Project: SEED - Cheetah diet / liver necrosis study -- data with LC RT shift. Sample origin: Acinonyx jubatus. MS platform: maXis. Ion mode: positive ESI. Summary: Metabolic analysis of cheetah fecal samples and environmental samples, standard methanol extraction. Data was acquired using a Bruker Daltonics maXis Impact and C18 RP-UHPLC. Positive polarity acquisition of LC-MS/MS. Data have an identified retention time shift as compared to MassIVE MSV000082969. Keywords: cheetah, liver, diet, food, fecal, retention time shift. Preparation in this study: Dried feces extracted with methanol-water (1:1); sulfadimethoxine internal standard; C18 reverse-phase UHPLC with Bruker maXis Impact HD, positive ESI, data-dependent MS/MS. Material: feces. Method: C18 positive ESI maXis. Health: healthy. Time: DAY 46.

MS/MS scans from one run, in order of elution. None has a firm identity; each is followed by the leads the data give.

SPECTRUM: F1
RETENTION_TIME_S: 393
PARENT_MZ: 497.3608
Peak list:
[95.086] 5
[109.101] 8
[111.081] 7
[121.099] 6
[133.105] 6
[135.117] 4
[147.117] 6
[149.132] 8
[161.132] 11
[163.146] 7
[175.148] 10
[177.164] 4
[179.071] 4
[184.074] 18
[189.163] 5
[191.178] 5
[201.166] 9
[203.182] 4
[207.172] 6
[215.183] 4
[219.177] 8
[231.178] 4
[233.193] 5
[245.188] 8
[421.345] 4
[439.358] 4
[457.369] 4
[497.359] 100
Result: Low-mass fragments fit 161.132 C12H17+, 149.132 C11H17+, 147.117 C11H15+, 135.117 C10H15+, 111.081 C7H11O+, 109.101 C8H13+, 95.086 C7H11+.

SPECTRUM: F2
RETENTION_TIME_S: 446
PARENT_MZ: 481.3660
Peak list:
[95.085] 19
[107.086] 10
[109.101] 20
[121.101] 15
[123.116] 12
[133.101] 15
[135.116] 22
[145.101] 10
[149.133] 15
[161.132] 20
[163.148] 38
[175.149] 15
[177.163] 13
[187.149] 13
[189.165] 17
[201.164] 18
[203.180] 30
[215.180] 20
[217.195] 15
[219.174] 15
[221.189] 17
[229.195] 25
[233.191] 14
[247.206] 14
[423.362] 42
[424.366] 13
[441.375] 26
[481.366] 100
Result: Ion C30H50NaO3+, likely [M+Na]+ of C30H50O3; structure open.

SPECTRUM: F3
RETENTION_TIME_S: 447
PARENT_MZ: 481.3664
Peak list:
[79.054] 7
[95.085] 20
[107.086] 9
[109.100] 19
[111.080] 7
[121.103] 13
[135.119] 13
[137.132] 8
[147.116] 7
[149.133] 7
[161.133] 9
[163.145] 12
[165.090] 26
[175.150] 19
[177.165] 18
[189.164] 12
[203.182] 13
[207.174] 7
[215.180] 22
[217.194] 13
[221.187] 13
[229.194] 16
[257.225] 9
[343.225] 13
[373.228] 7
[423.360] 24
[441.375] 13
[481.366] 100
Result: Peaks explained: 423.360 C28H48NaO+, 215.180 C16H23+, 165.090 C8H14NaO2+. Ion C30H50NaO3+, likely [M+Na]+ of C30H50O3; structure open.

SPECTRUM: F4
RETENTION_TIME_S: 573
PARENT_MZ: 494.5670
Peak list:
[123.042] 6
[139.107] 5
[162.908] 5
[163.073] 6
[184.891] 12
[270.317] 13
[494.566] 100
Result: Best ion formula, uncertain: C34H72N+.

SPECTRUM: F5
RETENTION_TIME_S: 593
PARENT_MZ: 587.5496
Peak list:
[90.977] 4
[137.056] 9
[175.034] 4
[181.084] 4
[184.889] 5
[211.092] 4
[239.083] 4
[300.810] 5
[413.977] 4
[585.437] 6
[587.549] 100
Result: The ion is C36H72N2NaO2+. This ion alone may not settle the call.

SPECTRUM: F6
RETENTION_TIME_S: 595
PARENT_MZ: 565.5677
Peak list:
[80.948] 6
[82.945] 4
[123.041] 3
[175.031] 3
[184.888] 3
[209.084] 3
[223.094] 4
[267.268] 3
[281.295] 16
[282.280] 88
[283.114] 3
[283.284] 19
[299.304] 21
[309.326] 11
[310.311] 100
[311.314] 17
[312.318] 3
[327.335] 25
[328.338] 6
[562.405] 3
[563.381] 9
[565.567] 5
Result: Fragments: 310.311 C20H40NO+, 309.326 C20H41N2+, 281.295 C18H37N2+. Likely N-[2-(hexadecanoylamino)ethyl]octadecanamide, CCCCCCCCCCCCCCCCCC(=O)NCCNC(=O)CCCCCCCCCCCCCCC or a close isomer (C36H72N2O2, [M+H]+).

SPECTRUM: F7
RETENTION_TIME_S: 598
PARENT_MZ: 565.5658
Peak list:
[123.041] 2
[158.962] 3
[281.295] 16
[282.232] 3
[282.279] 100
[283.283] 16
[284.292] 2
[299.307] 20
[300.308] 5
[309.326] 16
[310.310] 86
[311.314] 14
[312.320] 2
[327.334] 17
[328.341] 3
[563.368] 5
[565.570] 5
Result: Likely N-[2-(hexadecanoylamino)ethyl]octadecanamide, CCCCCCCCCCCCCCCCCC(=O)NCCNC(=O)CCCCCCCCCCCCCCC or a close isomer (C36H72N2O2, [M+H]+).
Possible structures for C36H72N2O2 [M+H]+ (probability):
  N-[2-(hexadecanoylamino)ethyl]octadecanamide, CCCCCCCCCCCCCCCCCC(=O)NCCNC(=O)CCCCCCCCCCCCCCC, p=0.73
  not listed, p=0.27

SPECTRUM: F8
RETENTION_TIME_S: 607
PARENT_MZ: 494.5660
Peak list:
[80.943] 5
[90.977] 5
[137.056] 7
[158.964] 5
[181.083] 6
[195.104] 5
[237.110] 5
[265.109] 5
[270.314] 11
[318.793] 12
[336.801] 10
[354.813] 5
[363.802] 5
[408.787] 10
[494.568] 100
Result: Best ion formula, uncertain: C34H72N+. This scan alone may not settle the call.

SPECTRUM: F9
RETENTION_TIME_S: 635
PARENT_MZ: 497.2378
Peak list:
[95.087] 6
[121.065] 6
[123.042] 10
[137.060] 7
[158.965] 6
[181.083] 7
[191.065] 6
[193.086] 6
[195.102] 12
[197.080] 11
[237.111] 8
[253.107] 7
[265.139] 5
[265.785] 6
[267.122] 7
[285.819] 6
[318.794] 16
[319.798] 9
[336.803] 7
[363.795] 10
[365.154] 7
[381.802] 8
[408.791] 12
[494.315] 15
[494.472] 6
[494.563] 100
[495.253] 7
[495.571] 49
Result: Low-mass fragments fit 137.060 C8H9O2+, 121.065 C8H9O+.

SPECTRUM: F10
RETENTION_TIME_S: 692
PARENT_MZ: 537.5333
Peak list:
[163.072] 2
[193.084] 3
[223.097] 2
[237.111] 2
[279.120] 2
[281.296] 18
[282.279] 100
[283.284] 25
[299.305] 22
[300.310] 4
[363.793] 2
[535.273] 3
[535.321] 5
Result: Best ion formula, uncertain: C34H69N2O2+. This scan alone may not settle the call.
Possible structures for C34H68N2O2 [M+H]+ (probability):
  N-[2-(hexadecanoylamino)ethyl]hexadecanamide, CCCCCCCCCCCCCCCC(=O)NCCNC(=O)CCCCCCCCCCCCCCC, p=0.25
  2-hexyl-N-[2-(2-hexyldecanoylamino)ethyl]decanamide, CCCCCCCCC(CCCCCC)C(=O)NCCNC(=O)C(CCCCCC)CCCCCCCC, p=0.04
  not listed, p=0.71

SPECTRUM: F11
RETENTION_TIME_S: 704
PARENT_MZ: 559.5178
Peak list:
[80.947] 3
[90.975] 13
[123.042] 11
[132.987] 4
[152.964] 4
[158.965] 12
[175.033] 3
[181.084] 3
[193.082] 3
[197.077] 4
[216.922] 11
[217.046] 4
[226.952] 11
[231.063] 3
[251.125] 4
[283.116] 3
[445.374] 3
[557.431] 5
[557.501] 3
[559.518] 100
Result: Reads as inorganic or metal-containing ion. This scan alone may not settle the call.

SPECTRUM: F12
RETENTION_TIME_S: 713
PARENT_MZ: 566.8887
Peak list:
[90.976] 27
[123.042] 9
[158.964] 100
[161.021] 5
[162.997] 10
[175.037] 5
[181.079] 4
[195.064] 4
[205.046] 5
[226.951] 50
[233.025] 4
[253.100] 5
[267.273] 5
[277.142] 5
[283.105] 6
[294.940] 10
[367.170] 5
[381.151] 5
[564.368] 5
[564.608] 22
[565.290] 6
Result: Reads as inorganic or metal-containing ion.

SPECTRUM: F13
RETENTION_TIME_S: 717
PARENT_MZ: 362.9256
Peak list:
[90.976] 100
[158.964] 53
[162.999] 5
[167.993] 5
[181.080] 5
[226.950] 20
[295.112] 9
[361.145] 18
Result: Reads as inorganic or metal-containing ion.

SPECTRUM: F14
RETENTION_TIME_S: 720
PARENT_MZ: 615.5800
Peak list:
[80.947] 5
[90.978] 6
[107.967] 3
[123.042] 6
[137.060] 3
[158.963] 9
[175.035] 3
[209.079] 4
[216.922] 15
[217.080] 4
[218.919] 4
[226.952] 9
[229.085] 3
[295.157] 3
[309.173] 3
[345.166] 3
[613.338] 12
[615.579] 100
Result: Reads as inorganic or metal-containing ion.

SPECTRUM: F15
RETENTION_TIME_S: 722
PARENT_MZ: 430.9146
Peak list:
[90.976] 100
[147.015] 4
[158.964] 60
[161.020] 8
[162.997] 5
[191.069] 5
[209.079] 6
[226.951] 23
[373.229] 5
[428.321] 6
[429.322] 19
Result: Reads as salt cluster ion (C6H6O12Na7+).

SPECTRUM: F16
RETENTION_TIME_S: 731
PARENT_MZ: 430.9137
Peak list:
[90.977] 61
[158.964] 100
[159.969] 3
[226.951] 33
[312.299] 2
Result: Reads as salt cluster ion (C6H6O12Na7+).

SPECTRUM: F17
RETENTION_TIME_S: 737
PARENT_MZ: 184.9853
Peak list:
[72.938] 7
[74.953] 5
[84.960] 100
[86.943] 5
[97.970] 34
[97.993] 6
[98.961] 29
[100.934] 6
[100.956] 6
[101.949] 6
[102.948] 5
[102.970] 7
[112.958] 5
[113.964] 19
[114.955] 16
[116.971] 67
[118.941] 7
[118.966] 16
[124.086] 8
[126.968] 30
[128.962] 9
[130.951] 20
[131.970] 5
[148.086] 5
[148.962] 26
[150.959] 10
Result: Reads as inorganic or metal-containing ion.

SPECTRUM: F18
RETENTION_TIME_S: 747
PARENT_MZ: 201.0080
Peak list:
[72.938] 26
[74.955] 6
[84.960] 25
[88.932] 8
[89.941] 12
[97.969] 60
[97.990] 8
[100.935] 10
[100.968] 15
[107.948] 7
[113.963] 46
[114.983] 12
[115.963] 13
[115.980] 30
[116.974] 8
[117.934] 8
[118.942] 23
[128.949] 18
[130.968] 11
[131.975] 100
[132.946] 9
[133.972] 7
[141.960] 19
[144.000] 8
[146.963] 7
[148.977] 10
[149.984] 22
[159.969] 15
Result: Reads as inorganic or metal-containing ion.

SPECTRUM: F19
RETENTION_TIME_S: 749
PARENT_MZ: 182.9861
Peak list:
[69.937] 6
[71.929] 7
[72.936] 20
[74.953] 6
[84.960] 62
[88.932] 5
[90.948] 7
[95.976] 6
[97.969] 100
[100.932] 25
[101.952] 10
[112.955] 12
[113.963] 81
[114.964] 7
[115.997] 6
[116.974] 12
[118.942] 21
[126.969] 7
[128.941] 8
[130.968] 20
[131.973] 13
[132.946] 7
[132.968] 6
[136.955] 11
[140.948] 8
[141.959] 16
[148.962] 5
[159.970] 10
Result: Reads as inorganic or metal-containing ion.
